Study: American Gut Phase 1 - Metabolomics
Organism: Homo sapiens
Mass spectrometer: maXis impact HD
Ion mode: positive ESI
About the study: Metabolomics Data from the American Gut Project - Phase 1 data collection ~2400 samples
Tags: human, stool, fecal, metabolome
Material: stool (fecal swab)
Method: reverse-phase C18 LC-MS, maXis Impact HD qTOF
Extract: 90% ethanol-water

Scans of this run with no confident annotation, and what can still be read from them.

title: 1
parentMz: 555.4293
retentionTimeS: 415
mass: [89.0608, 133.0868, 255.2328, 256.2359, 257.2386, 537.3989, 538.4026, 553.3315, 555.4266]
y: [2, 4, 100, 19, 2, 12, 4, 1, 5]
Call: Tentative composition C29H61O9+. The selected precursor is its M+2 isotope peak. Confidence 0.66.

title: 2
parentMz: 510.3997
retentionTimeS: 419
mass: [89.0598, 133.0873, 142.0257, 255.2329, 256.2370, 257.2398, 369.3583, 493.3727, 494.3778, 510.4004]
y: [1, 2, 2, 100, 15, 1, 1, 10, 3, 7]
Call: Tentatively CCCCCCCCCCCCCC(=O)OCCOCCOCCOCCOCCOCCO or a related isomer (C26H52O8, [M+NH4]+). Likely class: Fatty Acyls. Confidence 0.60.
Candidates for C26H52O8 [M+NH4]+, with the chance of each: 60% CCCCCCCCCCCCCC(=O)OCCOCCOCCOCCOCCOCCO; 40% none of these
Peaks: 255.2329 C16H31O2+; 493.3727 C26H53O8+; 510.4004 C26H56NO8+ (precursor)

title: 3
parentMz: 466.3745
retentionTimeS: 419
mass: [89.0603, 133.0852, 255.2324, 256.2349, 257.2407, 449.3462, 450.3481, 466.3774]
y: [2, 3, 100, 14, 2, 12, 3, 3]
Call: Tentatively CCCCCCCCCCCCCC(=O)OCCOCCOCCOCCOCCO or a related isomer (C24H48O7, [M+NH4]+). Likely class: Fatty Acyls. Confidence 0.67.
Candidates for C24H48O7 [M+NH4]+, with the chance of each: 67% CCCCCCCCCCCCCC(=O)OCCOCCOCCOCCOCCO; 33% none of these
Peaks: 255.2324 C16H31O2+; 449.3462 C24H49O7+; 466.3774 C24H52NO7+ (precursor)

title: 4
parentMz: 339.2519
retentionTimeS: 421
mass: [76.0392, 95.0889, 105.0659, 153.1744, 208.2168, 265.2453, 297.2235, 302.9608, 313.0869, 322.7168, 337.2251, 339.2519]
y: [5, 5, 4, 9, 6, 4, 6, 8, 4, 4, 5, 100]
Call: Tentative composition C18H36NaO4+. A better scan would help confirm this.

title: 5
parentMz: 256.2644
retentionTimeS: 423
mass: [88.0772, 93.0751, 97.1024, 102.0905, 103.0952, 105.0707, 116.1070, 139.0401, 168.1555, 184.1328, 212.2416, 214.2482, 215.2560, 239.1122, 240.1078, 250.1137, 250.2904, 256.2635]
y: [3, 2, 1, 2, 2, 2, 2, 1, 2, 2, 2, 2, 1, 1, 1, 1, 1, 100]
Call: The ion is C16H34NO+. A better scan would help confirm this.

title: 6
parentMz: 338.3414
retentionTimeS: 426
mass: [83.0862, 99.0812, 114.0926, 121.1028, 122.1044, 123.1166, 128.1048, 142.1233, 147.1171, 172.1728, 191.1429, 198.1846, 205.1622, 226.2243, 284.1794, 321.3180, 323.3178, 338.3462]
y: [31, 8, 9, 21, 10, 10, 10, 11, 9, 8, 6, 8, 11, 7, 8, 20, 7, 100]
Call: Small ions: 142.1233 C8H16NO+, 123.1166 C9H15+, 99.0812 C6H11O+, 83.0862 C6H11+.

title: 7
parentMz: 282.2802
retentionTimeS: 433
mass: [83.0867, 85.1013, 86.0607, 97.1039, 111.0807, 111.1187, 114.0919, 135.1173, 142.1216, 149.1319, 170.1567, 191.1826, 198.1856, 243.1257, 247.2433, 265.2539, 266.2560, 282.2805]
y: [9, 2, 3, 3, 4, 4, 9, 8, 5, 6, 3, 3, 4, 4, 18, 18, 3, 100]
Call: Tentative composition C18H36NO+.

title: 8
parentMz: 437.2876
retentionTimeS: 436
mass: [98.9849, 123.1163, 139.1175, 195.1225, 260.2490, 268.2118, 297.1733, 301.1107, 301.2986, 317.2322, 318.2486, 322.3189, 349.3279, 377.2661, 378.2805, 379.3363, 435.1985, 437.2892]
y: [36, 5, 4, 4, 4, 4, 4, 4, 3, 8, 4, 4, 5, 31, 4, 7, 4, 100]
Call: Tentative composition C23H42NaO6+. A better scan would help confirm this. Confidence 0.81.
Peaks: 123.1163 C9H15+; 195.1225 C8H19O5+; 260.2490 C19H32+•; 317.2322 C17H33O5+; 377.2661 C21H38NaO4+; 437.2892 C23H42NaO6+ (precursor)

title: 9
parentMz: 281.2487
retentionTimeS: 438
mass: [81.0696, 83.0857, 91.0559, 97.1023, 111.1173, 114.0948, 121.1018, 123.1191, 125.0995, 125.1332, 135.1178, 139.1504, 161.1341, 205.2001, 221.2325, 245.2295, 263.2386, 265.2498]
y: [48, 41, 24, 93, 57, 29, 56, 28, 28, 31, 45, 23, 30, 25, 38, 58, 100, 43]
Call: Tentative composition C18H33O2+.

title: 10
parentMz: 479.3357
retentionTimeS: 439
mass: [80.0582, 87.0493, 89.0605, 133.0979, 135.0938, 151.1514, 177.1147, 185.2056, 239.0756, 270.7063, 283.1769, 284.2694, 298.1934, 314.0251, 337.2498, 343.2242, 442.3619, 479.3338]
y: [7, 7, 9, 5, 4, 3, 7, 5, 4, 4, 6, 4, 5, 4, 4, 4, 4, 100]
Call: Tentative composition C28H47O6+. A better scan would help confirm this.

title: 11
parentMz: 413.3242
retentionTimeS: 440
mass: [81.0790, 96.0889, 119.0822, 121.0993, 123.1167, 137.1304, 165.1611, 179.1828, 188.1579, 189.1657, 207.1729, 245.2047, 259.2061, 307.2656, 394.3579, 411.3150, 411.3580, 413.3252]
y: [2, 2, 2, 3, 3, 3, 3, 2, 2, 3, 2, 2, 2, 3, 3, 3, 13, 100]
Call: Tentative composition C24H45O5+. A better scan would help confirm this.

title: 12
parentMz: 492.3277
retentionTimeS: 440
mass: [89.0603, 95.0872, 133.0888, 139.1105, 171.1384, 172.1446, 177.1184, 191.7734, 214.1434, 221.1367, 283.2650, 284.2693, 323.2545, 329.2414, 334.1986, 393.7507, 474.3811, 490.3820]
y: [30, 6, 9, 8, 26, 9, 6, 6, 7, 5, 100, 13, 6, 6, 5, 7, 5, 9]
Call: Small ions: 171.1384 C10H19O2+, 89.0603 C4H9O2+.

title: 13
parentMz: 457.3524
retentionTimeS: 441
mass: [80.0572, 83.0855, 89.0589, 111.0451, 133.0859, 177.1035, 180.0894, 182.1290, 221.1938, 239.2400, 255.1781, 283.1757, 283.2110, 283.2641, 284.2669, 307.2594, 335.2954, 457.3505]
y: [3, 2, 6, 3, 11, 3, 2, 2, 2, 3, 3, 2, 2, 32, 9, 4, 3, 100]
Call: Tentative composition C26H49O6+. Confidence 0.67.
Candidates for C26H48O6 [M+H]+, with the chance of each: 20% C=C(C)C(=O)OCCOCCOCCOC(=O)CCCCCCCCCCCCCCC; 80% none of these
Peaks: 83.0855 C6H11+; 283.2641 C18H35O2+; 335.2954 C22H39O2+; 457.3505 C26H49O6+ (precursor)

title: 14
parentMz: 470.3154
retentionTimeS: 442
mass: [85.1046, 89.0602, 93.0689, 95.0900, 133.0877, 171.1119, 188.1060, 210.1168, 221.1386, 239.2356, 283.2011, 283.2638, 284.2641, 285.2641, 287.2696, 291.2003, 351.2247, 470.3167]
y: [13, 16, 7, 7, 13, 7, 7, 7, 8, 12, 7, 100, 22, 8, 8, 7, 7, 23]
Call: Small ions: 93.0689 C7H9+, 89.0602 C4H9O2+.

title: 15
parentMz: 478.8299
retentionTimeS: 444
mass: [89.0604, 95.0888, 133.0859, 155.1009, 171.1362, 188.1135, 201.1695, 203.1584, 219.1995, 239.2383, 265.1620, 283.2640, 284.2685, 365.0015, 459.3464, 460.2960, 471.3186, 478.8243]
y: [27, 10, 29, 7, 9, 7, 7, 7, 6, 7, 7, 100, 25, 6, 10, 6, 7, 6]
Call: Small ions: 89.0604 C4H9O2+.
